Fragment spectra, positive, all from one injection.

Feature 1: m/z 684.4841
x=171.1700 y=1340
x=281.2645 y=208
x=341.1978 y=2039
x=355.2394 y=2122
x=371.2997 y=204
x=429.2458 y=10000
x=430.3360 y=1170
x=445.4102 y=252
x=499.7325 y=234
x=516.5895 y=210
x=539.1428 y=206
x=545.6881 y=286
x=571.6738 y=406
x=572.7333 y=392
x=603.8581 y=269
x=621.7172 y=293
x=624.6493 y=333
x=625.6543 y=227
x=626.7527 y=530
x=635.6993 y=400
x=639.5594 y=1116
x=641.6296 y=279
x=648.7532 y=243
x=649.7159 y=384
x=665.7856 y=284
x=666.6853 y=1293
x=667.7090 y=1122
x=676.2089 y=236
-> Likely siloxane background ion. A better scan would help confirm this. (p = 0.93). Elutes at 19.5 min.

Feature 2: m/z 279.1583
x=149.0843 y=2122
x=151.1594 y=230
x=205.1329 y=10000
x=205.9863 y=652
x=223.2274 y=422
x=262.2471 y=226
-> The ion is C16H23O4+. A better scan would help confirm this. Much of the strong signal is not assigned to this ion. Elutes at 19.4 min.

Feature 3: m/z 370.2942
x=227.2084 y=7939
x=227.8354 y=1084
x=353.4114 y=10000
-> Tentative composition C21H40NO4+. Much of the strong signal is not assigned to this ion. Elutes at 18.6 min.

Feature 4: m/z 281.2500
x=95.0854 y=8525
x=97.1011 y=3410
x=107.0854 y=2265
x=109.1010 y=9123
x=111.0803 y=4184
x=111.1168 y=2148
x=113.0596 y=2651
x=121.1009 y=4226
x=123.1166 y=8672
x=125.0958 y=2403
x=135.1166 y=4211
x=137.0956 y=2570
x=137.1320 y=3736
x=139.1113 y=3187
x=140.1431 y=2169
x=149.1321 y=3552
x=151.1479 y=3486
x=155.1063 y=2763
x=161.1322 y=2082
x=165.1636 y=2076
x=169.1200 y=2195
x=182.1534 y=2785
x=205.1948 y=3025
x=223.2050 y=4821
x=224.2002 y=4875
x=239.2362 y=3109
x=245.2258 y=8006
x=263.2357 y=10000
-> Not annotated. Elutes at 18.5 min.

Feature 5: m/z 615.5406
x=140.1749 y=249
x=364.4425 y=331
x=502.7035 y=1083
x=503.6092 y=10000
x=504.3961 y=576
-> Likely inorganic or metal-containing ion. A better scan would help confirm this. (p = 0.78). Elutes at 19.7 min.

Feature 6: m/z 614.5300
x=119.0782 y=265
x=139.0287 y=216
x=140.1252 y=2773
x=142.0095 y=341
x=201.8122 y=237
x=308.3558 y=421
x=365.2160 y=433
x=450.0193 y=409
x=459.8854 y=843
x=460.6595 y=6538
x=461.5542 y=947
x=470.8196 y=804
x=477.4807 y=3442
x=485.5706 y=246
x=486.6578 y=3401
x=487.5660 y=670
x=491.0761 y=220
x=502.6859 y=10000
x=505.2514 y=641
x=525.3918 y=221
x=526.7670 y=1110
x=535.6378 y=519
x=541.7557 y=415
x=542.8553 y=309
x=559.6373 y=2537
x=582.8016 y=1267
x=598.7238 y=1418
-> Likely inorganic or metal-containing ion. A better scan would help confirm this. (p = 0.78). Elutes at 19.9 min.

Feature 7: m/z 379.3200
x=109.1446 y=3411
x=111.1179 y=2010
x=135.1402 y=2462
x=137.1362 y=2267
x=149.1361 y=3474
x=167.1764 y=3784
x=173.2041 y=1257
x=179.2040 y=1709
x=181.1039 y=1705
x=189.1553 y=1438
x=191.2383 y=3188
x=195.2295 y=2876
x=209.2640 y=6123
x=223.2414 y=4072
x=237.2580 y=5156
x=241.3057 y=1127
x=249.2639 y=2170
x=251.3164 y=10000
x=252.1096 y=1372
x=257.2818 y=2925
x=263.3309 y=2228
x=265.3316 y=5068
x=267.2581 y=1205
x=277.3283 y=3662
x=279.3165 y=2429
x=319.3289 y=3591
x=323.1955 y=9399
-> Tentative composition C24H43O3+. A better scan would help confirm this. Much of the strong signal is not assigned to this ion. Elutes at 20.0 min.

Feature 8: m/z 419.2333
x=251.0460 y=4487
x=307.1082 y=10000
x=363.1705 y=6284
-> [M+H]+ of C24H35O4P; a weak lead is CC(C)(C)c1ccc(OP(=O)(O)Oc2ccccc2C(C)(C)C)c(C(C)(C)C)c1 or something close to it. Class: Organic phosphoric acids and derivatives. (p = 0.50). Elutes at 20.4 min.
Candidates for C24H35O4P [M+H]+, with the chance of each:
- CC(C)(C)c1ccc(OP(=O)(O)Oc2ccccc2C(C)(C)C)c(C(C)(C)C)c1: 0.11
- CC(C)(C)c1ccc(OP(=O)(O)Oc2ccc(C(C)(C)C)cc2C(C)(C)C)cc1 (in silico): 0.05
- none of these: 0.84

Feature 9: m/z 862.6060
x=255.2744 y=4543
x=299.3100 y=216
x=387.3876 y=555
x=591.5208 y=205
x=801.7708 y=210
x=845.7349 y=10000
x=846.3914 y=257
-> Tentative composition C42H88NO16+. A better scan would help confirm this. Much of the strong signal is not assigned to this ion. Elutes at 19.1 min.

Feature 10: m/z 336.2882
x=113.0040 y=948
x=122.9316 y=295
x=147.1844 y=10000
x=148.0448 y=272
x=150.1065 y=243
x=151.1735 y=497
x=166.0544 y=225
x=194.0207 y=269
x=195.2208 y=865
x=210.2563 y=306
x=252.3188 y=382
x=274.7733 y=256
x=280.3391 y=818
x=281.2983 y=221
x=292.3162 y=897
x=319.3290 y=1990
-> Tentative composition C21H38NO2+. Much of the strong signal is not assigned to this ion. Elutes at 18.9 min.

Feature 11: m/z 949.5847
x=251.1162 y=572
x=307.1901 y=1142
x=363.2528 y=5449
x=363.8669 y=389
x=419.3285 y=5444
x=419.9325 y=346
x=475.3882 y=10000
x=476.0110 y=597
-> Tentative composition C56H87O8P2+. A better scan would help confirm this. (p = 0.74). Elutes at 19.4 min.
Candidates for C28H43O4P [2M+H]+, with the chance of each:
- bis(2,4-ditert-butylphenyl) hydrogen phosphate, CC(C)(C)c1ccc(OP(=O)(O)Oc2ccc(C(C)(C)C)cc2C(C)(C)C)c(C(C)(C)C)c1: 0.29
- bis(2,6-ditert-butylphenyl) hydrogen phosphate, CC(C)(C)c1cccc(C(C)(C)C)c1OP(=O)(O)Oc1c(C(C)(C)C)cccc1C(C)(C)C: 0.03
- none of these: 0.68

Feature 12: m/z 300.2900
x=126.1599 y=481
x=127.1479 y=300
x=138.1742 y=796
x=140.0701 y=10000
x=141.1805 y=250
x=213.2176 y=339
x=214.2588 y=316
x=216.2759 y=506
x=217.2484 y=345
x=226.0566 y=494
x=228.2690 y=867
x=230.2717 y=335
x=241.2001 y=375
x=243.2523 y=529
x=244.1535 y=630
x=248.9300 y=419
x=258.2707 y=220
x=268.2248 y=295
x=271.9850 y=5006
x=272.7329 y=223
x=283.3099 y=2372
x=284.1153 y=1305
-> Tentative composition C18H38NO2+. Elutes at 20.2 min.

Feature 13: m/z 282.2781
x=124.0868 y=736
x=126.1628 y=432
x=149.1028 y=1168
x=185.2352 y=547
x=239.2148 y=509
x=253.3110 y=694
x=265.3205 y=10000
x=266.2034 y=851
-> Tentative composition C18H36NO+. Much of the strong signal is not assigned to this ion. Elutes at 20.2 min.

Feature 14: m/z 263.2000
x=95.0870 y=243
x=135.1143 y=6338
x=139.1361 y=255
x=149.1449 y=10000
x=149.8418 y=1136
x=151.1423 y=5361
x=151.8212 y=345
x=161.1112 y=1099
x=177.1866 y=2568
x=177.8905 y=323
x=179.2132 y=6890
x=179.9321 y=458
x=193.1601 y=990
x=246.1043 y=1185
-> The ion is C17H27O2+. A better scan would help confirm this. Much of the strong signal is not assigned to this ion. Elutes at 19.9 min.

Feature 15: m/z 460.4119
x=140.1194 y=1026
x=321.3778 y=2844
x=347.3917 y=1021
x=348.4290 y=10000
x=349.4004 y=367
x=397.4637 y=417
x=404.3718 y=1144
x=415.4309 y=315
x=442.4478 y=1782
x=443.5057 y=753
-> Tentative composition C30H54NO2+. A better scan would help confirm this. Much of the strong signal is not assigned to this ion. Elutes at 20.0 min.

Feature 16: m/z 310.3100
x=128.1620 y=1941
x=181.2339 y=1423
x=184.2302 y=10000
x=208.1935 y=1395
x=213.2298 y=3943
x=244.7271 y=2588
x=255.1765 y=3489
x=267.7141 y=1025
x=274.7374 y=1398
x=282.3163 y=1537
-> Tentative composition C20H40NO+. A better scan would help confirm this. Much of the strong signal is not assigned to this ion. Elutes at 20.0 min.

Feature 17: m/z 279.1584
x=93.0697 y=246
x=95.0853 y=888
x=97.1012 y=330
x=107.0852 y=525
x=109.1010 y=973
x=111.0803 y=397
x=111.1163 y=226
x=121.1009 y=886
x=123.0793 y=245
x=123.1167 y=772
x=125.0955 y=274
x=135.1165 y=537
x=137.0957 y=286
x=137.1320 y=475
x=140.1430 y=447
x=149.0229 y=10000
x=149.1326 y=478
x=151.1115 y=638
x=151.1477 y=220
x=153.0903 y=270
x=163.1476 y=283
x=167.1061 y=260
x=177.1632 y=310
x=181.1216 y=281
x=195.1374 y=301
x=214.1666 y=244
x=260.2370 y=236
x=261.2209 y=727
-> Ion C16H23O4+, likely [M+H]+ of C16H22O4; structure open. Class: Benzene and substituted derivatives. (p = 1.00). Elutes at 20.4 min.
Candidates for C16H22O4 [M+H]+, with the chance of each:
- Dibutyl phthalate, CCCCOC(=O)c1ccccc1C(=O)OCCCC: 0.16
- Diisobutyl phthalate, CC(C)COC(=O)c1ccccc1C(=O)OCC(C)C: 0.09
- Octyl hydrogen phthalate, CCCCCCCCOC(=O)c1ccccc1C(=O)O: 0.05
- MEHP, CCCCC(CC)COC(=O)c1ccccc1C(=O)O: 0.03
- none of these: 0.67

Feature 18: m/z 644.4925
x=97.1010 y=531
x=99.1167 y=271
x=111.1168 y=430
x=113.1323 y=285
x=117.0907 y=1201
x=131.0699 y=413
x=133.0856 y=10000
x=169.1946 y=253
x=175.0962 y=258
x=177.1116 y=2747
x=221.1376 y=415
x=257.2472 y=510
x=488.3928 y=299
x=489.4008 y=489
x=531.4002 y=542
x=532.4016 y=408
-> Fragment formulas: 257.2472 C16H33O2+, 177.1116 C8H17O4+, 133.0856 C6H13O3+, 117.0907 C6H13O2+, 111.1168 C8H15+, 97.1010 C7H13+. [M+NH4]+ of C32H66O11; a weak lead is CCCCCCCCCCCCOCCOCCOCCOCCOCCOCCOCCOCCOCCOCCO or something close to it. Class: Organooxygen compounds. (p = 0.70). Elutes at 18.4 min.
Candidates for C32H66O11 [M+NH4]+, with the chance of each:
- CCCCCCCCCCCCOCCOCCOCCOCCOCCOCCOCCOCCOCCOCCO: 0.70
- none of these: 0.30

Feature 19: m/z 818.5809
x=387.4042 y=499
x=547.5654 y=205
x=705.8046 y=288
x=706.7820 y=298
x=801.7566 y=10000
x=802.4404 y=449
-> The ion is C40H84NO15+. A better scan would help confirm this. Much of the strong signal is not assigned to this ion. Elutes at 19.4 min.

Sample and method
Organism or sample type: Homo sapiens
MS platform: LTQ Orbitrap Velos
This injection: treatment: mock infection; time: 0 h; material: primary human airway epithelial cells; method: lipidomics LC-MS/MS positive mode, HSS T3 column, LTQ Orbitrap Velos
Data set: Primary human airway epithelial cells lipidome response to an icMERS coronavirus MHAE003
